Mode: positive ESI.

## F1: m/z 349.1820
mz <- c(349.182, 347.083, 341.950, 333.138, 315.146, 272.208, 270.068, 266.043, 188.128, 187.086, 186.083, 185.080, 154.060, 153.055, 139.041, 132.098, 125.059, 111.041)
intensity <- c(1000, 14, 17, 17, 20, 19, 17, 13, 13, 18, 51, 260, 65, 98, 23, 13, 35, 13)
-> Tentatively heptaethylene glycol, OCCOCCOCCOCCOCCOCCOCCO (C14H30O8, [M+Na]+). Another ion of the same compound would help confirm this. Eluted at 2.1 min.
Peak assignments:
  349.182 C14H30NaO8+ (precursor)
  185.080 C9H13O4+
  125.059 C7H9O2+
  111.041 C4H8NaO2+

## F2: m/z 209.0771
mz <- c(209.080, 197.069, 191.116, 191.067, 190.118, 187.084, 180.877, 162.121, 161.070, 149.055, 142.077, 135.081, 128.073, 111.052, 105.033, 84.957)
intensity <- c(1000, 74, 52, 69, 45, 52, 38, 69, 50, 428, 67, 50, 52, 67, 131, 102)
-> Precursor loses H2O to 191.067, C2H4O2 to 149.055. Formula: undetermined. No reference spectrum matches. Eluted at 2.0 min.

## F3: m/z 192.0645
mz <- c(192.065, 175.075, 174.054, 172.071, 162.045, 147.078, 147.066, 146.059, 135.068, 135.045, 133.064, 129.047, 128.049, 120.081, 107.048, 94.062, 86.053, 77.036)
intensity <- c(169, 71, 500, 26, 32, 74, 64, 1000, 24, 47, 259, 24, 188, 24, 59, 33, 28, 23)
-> Likely (2-oxo-2,3-dihydro-1H-indol-3-yl)acetic acid, O=C(O)CC1C(O)=Nc2ccccc21 (C10H9NO3, [M+H]+). Likely class: Indoles and derivatives. Eluted at 2.2 min.
Peak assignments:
  192.065 C10H10NO3+ (precursor)
  174.054 C10H8NO2+ loss of H2O
  146.059 C9H8NO+ loss of CH2O2
  133.064 C9H9O+ loss of CHNO2
  128.049 C9H6N+ loss of CH2O2 + H2O
  107.048 C7H7O+ loss of C3H3NO2
Structure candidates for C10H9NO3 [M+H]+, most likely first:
  (2-oxo-2,3-dihydro-1H-indol-3-yl)acetic acid, O=C(O)CC1C(O)=Nc2ccccc21: 0.75
  4-hydroxy-1,2-dihydroquinoline-2-carboxylic acid, O=C(O)C1C=C(O)c2ccccc2N1: 0.03
  something else: 0.22

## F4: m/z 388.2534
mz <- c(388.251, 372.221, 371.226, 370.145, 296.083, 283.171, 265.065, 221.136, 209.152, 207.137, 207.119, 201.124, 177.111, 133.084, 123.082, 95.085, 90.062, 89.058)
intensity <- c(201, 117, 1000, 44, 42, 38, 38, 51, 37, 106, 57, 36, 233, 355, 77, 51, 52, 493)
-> Likely Octaethylene glycol, OCCOCCOCCOCCOCCOCCOCCOCCO (C16H34O9, [M+NH4]+). A better scan would help confirm this. Eluted at 2.3 min.
Peak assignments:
  388.251 C16H38NO9+ (precursor)
  372.221 C15H34NO9+ loss of CH4
  371.226 C16H35O9+ loss of NH3
  207.137 C13H19O2+
  177.111 C8H17O4+ (*CCOCCOCCOCCO)
  133.084 C6H13O3+ (*CCOCCOCCO)
  95.085 C7H11+
Structure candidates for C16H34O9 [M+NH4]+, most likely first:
  Octaethylene glycol, OCCOCCOCCOCCOCCOCCOCCOCCO: 0.78
  something else: 0.22

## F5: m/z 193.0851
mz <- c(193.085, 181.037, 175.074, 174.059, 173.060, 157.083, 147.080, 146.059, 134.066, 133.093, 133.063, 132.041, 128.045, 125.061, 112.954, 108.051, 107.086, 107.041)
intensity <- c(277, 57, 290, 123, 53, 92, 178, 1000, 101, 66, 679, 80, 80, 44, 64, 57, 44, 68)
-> Composition C11H13O3+; not identified further. A better scan would help confirm this. Some main peaks are unassigned, so the spectrum may be mixed. Eluted at 2.2 min.

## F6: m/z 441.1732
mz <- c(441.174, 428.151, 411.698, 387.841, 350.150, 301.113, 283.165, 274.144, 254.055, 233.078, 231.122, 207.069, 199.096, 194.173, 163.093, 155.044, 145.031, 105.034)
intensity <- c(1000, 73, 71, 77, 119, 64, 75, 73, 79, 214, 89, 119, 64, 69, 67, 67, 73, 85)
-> Small ions: 155.044 C6H7N2O3+. Formula: undetermined. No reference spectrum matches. Eluted at 2.1 min.

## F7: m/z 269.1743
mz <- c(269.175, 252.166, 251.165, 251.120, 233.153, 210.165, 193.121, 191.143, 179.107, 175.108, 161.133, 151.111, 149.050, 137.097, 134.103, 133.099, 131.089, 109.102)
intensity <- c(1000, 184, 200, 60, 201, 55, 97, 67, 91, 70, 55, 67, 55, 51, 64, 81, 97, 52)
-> Composition C15H25O4+; not identified further. Eluted at 2.2 min.

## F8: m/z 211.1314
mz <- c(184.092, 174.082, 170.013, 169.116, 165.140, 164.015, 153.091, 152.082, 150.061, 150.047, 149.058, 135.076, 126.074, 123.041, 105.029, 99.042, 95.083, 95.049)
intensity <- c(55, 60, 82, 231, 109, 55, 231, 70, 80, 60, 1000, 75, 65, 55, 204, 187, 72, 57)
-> Composition C12H19O3+; not identified further. A better scan would help confirm this. Some main peaks are unassigned, so the spectrum may be mixed. Eluted at 2.1 min.

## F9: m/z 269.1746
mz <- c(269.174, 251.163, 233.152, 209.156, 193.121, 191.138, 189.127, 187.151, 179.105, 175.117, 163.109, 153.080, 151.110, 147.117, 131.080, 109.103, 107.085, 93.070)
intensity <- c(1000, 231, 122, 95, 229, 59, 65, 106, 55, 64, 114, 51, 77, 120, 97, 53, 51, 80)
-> Composition C15H25O4+; not identified further. Eluted at 2.2 min.

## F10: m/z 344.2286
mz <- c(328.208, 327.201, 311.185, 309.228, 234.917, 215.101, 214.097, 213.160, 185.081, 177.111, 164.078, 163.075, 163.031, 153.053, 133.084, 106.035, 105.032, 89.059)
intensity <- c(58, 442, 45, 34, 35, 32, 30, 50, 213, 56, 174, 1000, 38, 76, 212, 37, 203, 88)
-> Tentatively heptaethylene glycol, OCCOCCOCCOCCOCCOCCOCCO (C14H30O8, [M+NH4]+). A better scan would help confirm this. Eluted at 2.0 min.
Peak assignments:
  327.201 C14H31O8+ loss of NH3
  185.081 C9H13O4+
  177.111 C8H17O4+
  163.075 C10H11O2+
  153.053 C8H9O3+
  89.059 C4H9O2+
Structure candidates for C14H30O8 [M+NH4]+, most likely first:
  heptaethylene glycol, OCCOCCOCCOCCOCCOCCOCCO: 0.52
  something else: 0.48

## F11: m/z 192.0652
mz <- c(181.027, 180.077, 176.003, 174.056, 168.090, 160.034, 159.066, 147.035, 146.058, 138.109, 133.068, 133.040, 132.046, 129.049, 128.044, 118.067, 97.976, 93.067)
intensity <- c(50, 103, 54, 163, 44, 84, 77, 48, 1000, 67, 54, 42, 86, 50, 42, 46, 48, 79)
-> Composition C10H10NO3+; not identified further. A better scan would help confirm this. Eluted at 2.2 min.

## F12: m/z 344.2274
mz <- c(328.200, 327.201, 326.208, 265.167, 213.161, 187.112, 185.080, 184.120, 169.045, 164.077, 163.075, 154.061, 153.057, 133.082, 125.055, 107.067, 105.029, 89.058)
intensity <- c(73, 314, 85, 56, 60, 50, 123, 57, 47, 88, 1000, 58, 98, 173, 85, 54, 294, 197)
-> Tentatively heptaethylene glycol, OCCOCCOCCOCCOCCOCCOCCO (C14H30O8, [M+NH4]+). A better scan would help confirm this. Eluted at 2.0 min.
Peak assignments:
  327.201 C14H31O8+ loss of NH3
  187.112 C13H15O+
  185.080 C9H13O4+
  163.075 C10H11O2+
Structure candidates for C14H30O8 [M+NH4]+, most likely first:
  heptaethylene glycol, OCCOCCOCCOCCOCCOCCOCCO: 0.52
  something else: 0.48

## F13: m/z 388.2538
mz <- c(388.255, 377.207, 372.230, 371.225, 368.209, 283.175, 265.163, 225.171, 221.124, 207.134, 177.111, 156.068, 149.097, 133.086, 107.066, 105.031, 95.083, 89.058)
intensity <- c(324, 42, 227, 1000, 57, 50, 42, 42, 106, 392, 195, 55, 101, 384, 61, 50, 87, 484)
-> Likely Octaethylene glycol, OCCOCCOCCOCCOCCOCCOCCOCCO (C16H34O9, [M+NH4]+). A better scan would help confirm this. Eluted at 2.3 min.
Peak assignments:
  388.255 C16H38NO9+ (precursor)
  371.225 C16H35O9+ loss of NH3
  177.111 C8H17O4+ (*CCOCCOCCOCCO)
  133.086 C6H13O3+ (*CCOCCOCCO)
Structure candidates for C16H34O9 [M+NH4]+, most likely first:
  Octaethylene glycol, OCCOCCOCCOCCOCCOCCOCCOCCO: 0.78
  something else: 0.22

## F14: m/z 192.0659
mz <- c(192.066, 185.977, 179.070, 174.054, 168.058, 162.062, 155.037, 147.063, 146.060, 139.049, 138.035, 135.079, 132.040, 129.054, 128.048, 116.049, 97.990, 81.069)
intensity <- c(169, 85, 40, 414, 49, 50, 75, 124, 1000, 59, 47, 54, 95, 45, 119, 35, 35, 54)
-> Tentatively (2-oxo-2,3-dihydro-1H-indol-3-yl)acetic acid, O=C(O)CC1C(O)=Nc2ccccc21 (C10H9NO3, [M+H]+). A better scan would help confirm this. Eluted at 2.2 min.
Peak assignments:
  192.066 C10H10NO3+ (precursor)
  174.054 C10H8NO2+ loss of H2O
  146.060 C9H8NO+ loss of CH2O2
  128.048 C9H6N+ loss of CH2O2 + H2O
Structure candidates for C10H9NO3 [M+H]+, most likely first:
  (2-oxo-2,3-dihydro-1H-indol-3-yl)acetic acid, O=C(O)CC1C(O)=Nc2ccccc21: 0.57
  5-hydroxyindole-3-acetic acid, O=C(O)Cc1c[nH]c2ccc(O)cc12: 0.04
  something else: 0.39

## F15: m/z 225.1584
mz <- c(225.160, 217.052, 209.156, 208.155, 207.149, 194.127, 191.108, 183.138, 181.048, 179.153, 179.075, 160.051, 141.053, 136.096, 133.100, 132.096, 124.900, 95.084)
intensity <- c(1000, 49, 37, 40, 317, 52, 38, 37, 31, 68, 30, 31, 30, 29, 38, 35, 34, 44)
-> Precursor loses CH2O2 to 179.153. Candidate ion formulas, none certain: C12H21N2O2+ 0.72. Top candidate: [M+H]+ of C12H20N2O2. If C12H21N2O2+: fragments: 207.149 C12H19N2O+, 179.153 C11H19N2+, 133.100 C10H13+, 95.084 C7H11+. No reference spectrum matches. Eluted at 2.2 min.

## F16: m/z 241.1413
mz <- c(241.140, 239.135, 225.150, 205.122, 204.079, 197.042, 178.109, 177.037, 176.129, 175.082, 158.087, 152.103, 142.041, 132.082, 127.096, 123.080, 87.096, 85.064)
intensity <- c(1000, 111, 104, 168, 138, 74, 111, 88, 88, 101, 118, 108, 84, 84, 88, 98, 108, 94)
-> Best ion formula, uncertain: C11H22NaO4+. A better scan would help confirm this. Eluted at 2.1 min.

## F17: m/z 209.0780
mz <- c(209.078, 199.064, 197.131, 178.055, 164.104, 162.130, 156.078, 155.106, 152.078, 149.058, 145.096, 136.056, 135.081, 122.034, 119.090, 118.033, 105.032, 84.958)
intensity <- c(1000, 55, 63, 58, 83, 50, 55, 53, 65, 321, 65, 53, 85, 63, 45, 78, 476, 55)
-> Best ion formula, uncertain: C9H14NaO4+. A better scan would help confirm this. Eluted at 2.0 min.

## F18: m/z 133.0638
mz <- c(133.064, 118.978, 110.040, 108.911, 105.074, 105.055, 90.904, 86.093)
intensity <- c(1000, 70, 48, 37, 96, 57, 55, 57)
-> Best ion formula, uncertain: C9H9O+. A better scan would help confirm this. Eluted at 2.2 min.

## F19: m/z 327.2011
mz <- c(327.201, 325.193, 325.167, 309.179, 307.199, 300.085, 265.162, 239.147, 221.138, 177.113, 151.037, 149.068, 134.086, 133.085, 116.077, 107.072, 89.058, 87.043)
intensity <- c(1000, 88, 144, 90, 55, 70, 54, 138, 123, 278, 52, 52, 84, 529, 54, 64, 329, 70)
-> Tentatively heptaethylene glycol, OCCOCCOCCOCCOCCOCCOCCO (C14H30O8, [M+H]+). Likely class: Organooxygen compounds. Eluted at 2.1 min.
Peak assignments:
  327.201 C14H31O8+ (precursor)
  265.162 C12H25O6+ loss of C2H6O2
  239.147 C10H23O6+ loss of C4H8O2
  221.138 C10H21O5+
  133.085 C6H13O3+
  89.058 C4H9O2+
  87.043 C4H7O2+
Structure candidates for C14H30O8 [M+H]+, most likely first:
  heptaethylene glycol, OCCOCCOCCOCCOCCOCCOCCO: 0.58
  something else: 0.42

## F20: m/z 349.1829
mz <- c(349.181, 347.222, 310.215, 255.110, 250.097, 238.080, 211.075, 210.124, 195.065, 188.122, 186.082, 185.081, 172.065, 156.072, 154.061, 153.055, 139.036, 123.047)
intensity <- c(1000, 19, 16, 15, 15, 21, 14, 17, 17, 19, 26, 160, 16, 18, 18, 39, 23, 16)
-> Likely heptaethylene glycol, OCCOCCOCCOCCOCCOCCOCCO or a close isomer (C14H30O8, [M+Na]+). Another ion of the same compound would help confirm this. Eluted at 2.0 min.
Peak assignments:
  349.181 C14H30NaO8+ (precursor)
  210.124 C12H18O3+•
  185.081 C9H13O4+

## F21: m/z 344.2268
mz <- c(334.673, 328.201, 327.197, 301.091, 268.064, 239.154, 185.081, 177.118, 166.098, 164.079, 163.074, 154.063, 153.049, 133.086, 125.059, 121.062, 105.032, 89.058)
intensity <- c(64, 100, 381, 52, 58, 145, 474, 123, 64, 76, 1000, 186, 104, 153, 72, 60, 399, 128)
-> Best ion formula, uncertain: C14H34NO8+. A better scan would help confirm this. Eluted at 2.1 min.

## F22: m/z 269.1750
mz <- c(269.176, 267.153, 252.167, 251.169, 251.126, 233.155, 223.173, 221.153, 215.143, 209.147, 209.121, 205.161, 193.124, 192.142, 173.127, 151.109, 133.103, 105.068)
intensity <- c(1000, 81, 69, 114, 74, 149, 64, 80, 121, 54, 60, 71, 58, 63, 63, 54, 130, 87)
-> Precursor loses 3 H2O to 215.143. Formula: undetermined. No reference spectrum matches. Eluted at 2.2 min.

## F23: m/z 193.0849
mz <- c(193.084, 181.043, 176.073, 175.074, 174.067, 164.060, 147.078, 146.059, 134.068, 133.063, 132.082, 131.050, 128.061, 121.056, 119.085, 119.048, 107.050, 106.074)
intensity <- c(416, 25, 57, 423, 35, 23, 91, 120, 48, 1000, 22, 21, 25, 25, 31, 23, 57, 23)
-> Likely formula C11H12O3 ([M+H]+, ion C11H13O3+). A better scan would help confirm this. Eluted at 2.2 min.
Peak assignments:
  193.084 C11H13O3+ (precursor)
  175.074 C11H11O2+ loss of H2O
  133.063 C9H9O+ loss of C2H4O2

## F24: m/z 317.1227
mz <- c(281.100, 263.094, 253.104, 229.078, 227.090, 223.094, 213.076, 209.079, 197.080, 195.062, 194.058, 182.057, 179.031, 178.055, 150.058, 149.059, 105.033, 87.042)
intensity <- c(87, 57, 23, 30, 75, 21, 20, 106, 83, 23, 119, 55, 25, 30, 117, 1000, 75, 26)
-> Likely formula C14H20O8 ([M+H]+, ion C14H21O8+). Eluted at 2.1 min.
Peak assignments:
  281.100 C14H17O6+ loss of 2 H2O
  227.090 C11H15O5+ loss of C3H6O3
  209.079 C11H13O4+
  197.080 C10H13O4+
  149.059 C9H9O2+
  105.033 C7H5O+

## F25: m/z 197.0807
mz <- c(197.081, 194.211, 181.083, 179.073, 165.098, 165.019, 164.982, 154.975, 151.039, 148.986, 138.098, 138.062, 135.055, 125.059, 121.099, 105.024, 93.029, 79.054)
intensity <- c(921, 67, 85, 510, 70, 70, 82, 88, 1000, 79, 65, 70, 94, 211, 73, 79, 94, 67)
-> Likely formula C10H12O4 ([M+H]+, ion C10H13O4+). Eluted at 2.0 min.
Peak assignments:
  197.081 C10H13O4+ (precursor)
  151.039 C8H7O3+ loss of C2H6O
  125.059 C7H9O2+ loss of C3H4O2
  79.054 C6H7+

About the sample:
Organism: Homo sapiens
Mass spectrometer: maXis
Preparation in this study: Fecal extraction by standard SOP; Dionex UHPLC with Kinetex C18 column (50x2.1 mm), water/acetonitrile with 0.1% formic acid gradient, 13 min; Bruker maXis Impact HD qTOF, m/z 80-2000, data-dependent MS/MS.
Material: feces
Study: Danone fermentation study
MassIVE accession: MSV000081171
